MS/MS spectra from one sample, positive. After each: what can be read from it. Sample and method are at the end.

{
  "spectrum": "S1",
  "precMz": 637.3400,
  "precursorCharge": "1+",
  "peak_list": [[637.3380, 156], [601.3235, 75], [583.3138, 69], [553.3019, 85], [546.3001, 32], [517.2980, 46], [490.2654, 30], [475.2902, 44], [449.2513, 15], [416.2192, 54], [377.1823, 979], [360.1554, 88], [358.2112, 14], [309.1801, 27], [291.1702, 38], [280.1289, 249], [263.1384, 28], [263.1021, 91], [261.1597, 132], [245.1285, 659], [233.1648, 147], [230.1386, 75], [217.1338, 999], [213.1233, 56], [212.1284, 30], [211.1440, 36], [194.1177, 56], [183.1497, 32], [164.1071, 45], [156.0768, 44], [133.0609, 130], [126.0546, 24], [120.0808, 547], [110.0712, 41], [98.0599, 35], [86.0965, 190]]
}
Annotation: By mass alone: 120.0808 C8H10N+, 86.0965 C5H12N+. Possible markers: 120.0808 (phenylalanine immonium), 86.0965 (leucine or isoleucine immonium). RT 172 s.

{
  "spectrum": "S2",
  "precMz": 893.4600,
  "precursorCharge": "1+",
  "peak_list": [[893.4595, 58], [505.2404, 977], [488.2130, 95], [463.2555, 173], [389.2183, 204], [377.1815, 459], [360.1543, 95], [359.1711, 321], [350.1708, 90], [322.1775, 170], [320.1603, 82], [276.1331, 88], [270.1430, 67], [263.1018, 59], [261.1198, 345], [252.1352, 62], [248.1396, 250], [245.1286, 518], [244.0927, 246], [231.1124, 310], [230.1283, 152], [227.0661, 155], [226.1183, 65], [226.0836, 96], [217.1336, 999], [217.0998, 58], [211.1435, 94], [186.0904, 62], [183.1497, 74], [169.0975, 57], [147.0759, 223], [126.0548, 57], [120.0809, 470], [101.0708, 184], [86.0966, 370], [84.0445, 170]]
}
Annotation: By mass alone: 147.0759 C5H11N2O3+, 120.0809 C8H10N+, 101.0708 C4H9N2O+, 86.0966 C5H12N+, 84.0445 C4H6NO+. Possible markers: 120.0809 (phenylalanine immonium), 86.0966 (leucine or isoleucine immonium), 84.0445 (glutamate or glutamine fragment). RT 172 s.

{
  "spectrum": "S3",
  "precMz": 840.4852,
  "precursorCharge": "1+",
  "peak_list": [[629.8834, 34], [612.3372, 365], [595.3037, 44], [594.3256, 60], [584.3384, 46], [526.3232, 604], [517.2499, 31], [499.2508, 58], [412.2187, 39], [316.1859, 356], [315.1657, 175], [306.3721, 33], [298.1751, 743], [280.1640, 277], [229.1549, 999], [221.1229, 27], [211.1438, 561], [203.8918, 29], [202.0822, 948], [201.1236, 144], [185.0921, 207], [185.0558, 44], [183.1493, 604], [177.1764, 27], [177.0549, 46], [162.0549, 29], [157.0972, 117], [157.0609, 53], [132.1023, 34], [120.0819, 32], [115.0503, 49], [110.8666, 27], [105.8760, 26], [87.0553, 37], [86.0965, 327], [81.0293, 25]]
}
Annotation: C38H66N9O12+; most likely C38H65N9O12 as [M+H]+. No structure assigned. RT 172 s.

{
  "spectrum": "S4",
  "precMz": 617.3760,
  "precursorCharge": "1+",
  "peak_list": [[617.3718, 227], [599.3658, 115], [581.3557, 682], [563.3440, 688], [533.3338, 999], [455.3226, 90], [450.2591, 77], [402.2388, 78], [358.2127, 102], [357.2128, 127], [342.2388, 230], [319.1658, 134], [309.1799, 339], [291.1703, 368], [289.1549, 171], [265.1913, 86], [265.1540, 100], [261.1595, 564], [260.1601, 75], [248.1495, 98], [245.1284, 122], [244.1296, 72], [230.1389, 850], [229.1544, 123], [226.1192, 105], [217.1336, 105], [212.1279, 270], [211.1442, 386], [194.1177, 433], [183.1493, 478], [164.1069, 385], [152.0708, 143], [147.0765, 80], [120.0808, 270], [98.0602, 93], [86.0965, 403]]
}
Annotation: Neutral losses: H2O to 599.3658, 2 H2O to 581.3557, 3 H2O to 563.3440. By mass alone: 152.0708 C8H10NO2+, 147.0765 C5H11N2O3+, 120.0808 C8H10N+, 98.0602 C5H8NO+, 86.0965 C5H12N+. Possible markers: 120.0808 (phenylalanine immonium), 86.0965 (leucine or isoleucine immonium). Candidate ion formulas, none certain: C34H53N2O8+ (score 0.12, explains 100%). RT 173 s.

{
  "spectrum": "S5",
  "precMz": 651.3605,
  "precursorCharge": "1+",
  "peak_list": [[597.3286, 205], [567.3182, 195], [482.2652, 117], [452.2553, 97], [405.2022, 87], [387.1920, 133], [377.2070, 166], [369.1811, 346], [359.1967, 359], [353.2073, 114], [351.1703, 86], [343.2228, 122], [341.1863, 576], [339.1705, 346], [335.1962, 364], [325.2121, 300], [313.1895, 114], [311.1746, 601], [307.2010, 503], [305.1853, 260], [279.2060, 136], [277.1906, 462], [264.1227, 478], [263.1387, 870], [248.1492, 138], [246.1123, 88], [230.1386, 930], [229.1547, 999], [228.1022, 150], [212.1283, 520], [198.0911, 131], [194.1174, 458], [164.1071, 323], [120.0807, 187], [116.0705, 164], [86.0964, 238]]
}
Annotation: Neutral losses: 3 H2O to 597.3286. C32H51N4O10+; most likely C32H50N4O10 as [M+H]+. No structure assigned. A better scan would help confirm this. RT 173 s.

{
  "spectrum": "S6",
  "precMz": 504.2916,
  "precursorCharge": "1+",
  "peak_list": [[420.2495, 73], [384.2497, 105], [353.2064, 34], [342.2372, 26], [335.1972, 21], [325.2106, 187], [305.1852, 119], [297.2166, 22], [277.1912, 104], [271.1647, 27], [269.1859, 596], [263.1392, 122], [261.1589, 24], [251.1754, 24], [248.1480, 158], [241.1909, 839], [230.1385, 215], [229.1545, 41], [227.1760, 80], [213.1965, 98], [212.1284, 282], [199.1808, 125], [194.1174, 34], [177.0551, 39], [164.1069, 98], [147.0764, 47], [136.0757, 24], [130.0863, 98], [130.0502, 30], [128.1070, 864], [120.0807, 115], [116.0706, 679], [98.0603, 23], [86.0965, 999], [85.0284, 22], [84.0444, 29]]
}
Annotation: Fragments: 241.1909 C13H25N2O2+, 128.1070 C7H14NO+, 86.0965 C5H12N+. C23H42N3O9+; most likely C23H41N3O9 as [M+H]+. No structure assigned. RT 174 s.

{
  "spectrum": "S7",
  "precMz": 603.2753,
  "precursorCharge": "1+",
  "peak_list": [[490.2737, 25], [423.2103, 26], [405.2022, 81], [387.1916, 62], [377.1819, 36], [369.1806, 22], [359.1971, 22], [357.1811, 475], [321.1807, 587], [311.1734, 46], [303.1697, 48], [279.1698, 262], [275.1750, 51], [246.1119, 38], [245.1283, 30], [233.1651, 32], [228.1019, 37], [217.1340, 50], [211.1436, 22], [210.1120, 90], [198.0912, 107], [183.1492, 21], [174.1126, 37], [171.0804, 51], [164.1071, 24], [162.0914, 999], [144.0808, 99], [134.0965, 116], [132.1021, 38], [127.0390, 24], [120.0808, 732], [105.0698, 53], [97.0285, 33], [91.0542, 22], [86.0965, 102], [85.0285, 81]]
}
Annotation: Neutral losses: C12H20O10 to 279.1698. Peaks explained: 321.1807 C17H25N2O4+, 279.1698 C15H23N2O3+, 198.0912 C13H12NO+, 162.0914 C10H12NO+, 134.0965 C9H12N+, 120.0808 C8H10N+. Best ion formula, uncertain: C27H43N2O13+. RT 174 s.

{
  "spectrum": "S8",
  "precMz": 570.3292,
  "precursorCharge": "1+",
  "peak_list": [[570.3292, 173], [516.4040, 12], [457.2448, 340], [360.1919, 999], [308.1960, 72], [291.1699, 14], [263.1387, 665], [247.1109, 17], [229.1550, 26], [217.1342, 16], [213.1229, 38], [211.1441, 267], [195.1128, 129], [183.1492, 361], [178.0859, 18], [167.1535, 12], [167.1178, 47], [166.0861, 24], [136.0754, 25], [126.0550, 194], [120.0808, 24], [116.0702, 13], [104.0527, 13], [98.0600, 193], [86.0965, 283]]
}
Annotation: Fragment formulas: 457.2448 C24H33N4O5+, 360.1919 C19H26N3O4+, 263.1387 C14H19N2O3+, 211.1441 C11H19N2O2+, 183.1492 C10H19N2O+, 86.0965 C5H12N+. C30H44N5O6+; most likely C30H43N5O6 as [M+H]+. No structure assigned. Class: Polypeptides. RT 174 s.
Structure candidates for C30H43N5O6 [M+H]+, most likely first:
CC(C)CC(N)C(=O)N1CCCC1C(=O)N1CCCC1C(=O)N1CCCC1C(=O)NC(Cc1ccccc1)C(=O)O (0.30)
CCC(C)C(N)C(=O)N1CCCC1C(=O)N1CCCC1C(=O)N1CCCC1C(=O)NC(Cc1ccccc1)C(=O)O (in silico) (0.07)
other (0.63)

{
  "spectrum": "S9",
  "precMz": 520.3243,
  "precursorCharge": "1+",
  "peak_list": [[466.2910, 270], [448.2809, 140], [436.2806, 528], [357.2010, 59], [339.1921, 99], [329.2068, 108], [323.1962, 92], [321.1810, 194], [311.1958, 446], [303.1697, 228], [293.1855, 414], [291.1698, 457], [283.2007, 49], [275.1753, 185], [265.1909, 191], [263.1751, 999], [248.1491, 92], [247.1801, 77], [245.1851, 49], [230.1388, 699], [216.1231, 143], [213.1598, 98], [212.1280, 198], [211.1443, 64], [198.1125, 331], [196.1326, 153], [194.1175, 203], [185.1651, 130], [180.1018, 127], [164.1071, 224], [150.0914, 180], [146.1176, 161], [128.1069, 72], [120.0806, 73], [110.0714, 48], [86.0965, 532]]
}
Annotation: Neutral losses: 3 H2O to 466.2910. Best ion formula, uncertain: C24H46N3O9+. This ion alone may not settle the call. RT 175 s.

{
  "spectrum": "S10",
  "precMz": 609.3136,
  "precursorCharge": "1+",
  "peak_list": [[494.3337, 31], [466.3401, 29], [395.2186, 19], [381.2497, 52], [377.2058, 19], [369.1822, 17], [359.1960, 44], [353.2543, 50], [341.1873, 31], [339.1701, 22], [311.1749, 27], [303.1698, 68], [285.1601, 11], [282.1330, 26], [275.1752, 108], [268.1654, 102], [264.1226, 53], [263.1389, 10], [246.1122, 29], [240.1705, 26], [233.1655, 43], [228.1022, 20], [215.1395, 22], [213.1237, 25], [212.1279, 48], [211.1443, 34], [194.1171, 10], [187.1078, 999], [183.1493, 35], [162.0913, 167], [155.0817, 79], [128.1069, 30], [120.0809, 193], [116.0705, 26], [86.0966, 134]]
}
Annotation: Fragment formulas: 275.1752 C16H23N2O2+, 268.1654 C13H22N3O3+, 187.1078 C8H15N2O3+, 162.0913 C10H12NO+, 120.0809 C8H10N+, 86.0966 C5H12N+. C29H45N4O10+; most likely C29H44N4O10 as [M+H]+. No structure assigned. RT 175 s.

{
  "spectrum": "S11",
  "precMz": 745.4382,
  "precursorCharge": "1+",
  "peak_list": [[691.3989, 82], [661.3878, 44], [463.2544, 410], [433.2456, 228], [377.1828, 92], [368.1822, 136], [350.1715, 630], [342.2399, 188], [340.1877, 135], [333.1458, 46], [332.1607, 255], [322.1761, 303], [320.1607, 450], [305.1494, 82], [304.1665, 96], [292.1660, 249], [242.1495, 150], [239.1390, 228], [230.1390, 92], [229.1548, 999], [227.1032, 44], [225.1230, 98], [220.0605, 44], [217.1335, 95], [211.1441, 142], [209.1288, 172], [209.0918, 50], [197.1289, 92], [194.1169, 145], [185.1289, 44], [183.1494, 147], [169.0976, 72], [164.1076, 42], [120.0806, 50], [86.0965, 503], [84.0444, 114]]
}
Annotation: By mass alone: 86.0965 C5H12N+, 84.0444 C4H6NO+. Possible markers: 86.0965 (leucine or isoleucine immonium). RT 176 s.

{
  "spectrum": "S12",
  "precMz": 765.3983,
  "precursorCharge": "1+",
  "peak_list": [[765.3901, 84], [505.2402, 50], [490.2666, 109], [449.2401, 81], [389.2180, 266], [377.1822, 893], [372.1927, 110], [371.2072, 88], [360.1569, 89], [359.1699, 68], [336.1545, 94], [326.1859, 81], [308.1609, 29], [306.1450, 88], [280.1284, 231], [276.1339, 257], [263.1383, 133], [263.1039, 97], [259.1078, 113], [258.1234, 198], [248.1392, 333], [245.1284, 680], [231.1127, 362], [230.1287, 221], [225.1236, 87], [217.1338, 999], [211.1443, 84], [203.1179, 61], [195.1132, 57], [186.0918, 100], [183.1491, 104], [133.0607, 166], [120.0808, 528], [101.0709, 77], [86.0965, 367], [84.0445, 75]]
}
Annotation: Main product ions: 245.1284 C14H17N2O2+, 217.1338 C13H17N2O+, 120.0808 C8H10N+. C38H53N8O9+; most likely C38H52N8O9 as [M+H]+. No structure assigned. RT 176 s.

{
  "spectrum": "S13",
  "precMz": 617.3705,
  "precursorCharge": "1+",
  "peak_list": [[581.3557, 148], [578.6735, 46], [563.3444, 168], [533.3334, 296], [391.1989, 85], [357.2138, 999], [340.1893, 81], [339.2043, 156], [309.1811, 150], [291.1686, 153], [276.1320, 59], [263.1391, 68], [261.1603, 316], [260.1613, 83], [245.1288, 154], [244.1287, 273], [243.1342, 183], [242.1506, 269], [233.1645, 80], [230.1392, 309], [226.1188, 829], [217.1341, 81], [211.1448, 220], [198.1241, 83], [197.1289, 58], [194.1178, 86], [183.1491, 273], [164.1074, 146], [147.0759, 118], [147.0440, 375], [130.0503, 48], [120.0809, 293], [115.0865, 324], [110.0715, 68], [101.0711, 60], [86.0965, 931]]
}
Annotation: By mass alone: 164.1074 C10H14NO+, 147.0759 C5H11N2O3+, 120.0809 C8H10N+, 115.0865 C5H11N2O+, 86.0965 C5H12N+. Possible markers: 120.0809 (phenylalanine immonium), 86.0965 (leucine or isoleucine immonium). RT 176 s.

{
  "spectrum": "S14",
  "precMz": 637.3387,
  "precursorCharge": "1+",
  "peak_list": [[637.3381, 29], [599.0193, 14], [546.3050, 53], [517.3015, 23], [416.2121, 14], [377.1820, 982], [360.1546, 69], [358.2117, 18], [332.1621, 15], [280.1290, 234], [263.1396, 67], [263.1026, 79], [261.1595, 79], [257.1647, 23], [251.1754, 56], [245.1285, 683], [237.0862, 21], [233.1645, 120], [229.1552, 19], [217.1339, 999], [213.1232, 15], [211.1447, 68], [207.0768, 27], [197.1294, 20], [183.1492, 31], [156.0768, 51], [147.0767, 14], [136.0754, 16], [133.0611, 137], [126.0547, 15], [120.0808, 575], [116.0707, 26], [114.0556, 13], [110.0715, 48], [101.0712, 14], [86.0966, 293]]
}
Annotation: By mass alone: 120.0808 C8H10N+, 86.0966 C5H12N+. Possible markers: 120.0808 (phenylalanine immonium), 86.0966 (leucine or isoleucine immonium). RT 178 s.

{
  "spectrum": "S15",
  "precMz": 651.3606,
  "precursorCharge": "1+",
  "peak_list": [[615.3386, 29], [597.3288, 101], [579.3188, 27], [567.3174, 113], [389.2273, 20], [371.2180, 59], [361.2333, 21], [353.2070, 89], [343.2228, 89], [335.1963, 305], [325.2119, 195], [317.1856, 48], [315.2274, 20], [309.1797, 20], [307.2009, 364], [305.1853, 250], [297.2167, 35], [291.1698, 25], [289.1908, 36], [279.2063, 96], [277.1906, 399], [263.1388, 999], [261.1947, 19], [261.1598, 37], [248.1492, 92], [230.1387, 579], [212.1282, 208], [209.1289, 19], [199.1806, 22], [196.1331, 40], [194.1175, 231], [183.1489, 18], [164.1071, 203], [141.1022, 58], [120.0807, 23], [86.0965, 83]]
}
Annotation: Neutral losses: 3 H2O to 597.3288. C32H51N4O10+; most likely C32H50N4O10 as [M+H]+. No structure assigned. A better scan would help confirm this. RT 179 s.

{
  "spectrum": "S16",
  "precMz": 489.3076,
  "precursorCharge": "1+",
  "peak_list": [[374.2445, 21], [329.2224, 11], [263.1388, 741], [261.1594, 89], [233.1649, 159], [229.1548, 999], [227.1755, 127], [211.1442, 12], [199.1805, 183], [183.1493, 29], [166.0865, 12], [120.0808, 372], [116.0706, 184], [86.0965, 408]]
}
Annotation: Fragments: 263.1388 C14H19N2O3+, 229.1548 C11H21N2O3+, 199.1805 C11H23N2O+, 120.0808 C8H10N+, 116.0706 C5H10NO2+, 86.0965 C5H12N+. Best ion formula, uncertain: C26H41N4O5+. RT 179 s.

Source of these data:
Organism: Zea mays, Bacillus subtilis
MS platform: Q-Exactive
Preparation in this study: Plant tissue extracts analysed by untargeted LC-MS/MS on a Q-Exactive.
Time: time point T2
Material: seed
Study: Corn Time Laps II
